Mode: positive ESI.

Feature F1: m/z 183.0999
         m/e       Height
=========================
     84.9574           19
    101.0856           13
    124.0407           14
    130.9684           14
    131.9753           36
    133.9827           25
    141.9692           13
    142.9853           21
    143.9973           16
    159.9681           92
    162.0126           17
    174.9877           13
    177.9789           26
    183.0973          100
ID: Reads as inorganic or metal-containing ion. A better scan would help confirm this. RT = 1.5 min

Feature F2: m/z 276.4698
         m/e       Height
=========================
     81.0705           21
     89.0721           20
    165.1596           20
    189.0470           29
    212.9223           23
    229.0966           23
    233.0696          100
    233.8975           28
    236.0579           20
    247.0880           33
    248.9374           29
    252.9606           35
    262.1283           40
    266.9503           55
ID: No confident formula. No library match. RT = 3.2 min

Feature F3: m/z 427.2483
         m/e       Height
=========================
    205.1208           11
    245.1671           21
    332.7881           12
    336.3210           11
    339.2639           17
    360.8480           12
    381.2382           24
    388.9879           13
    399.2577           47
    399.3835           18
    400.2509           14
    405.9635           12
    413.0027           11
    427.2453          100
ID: No confident formula. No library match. RT = 4.6 min

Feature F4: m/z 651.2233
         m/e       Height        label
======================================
    103.0741            9   C5H11O2+
    161.1168           11   C8H17O3+
    322.8886            5
    337.1062          100
    338.1104           23
    422.7802            6
    467.8038            7
    477.3317            6
    516.8246            6
    525.7806            6
    604.8159            7
    613.4073            6
    620.7086            5
    636.0260            5
ID: Likely Diethylene glycol dibenzoate, O=C(OCCOCCOC(=O)c1ccccc1)c1ccccc1 (C18H18O5, [2M+Na]+). This ion alone may not settle the call. RT = 5.4 min

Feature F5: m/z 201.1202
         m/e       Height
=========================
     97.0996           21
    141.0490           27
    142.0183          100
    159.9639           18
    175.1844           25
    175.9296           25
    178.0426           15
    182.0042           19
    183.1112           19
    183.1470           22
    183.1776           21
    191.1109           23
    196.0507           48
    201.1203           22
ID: Mass differences fit H2O to 183.1112. No confident formula. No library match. RT = 5.8 min

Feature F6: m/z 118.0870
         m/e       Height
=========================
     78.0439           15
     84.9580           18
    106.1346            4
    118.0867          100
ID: Tentative composition C5H12NO2+. RT = 8.4 min

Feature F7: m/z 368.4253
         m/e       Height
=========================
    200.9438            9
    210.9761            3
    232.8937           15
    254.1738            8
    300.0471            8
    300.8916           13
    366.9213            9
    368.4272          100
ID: Tentative composition C25H54N+. RT = 9.8 min

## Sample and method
Sample origin: Homo sapiens
Mass spectrometer: maXis
Method: C18 reverse phase, ESI positive, maXis
Clinical group: healthy
Material: facial skin swab
Extract: ethanol-water 1:1
Title: Shiseido skin samples
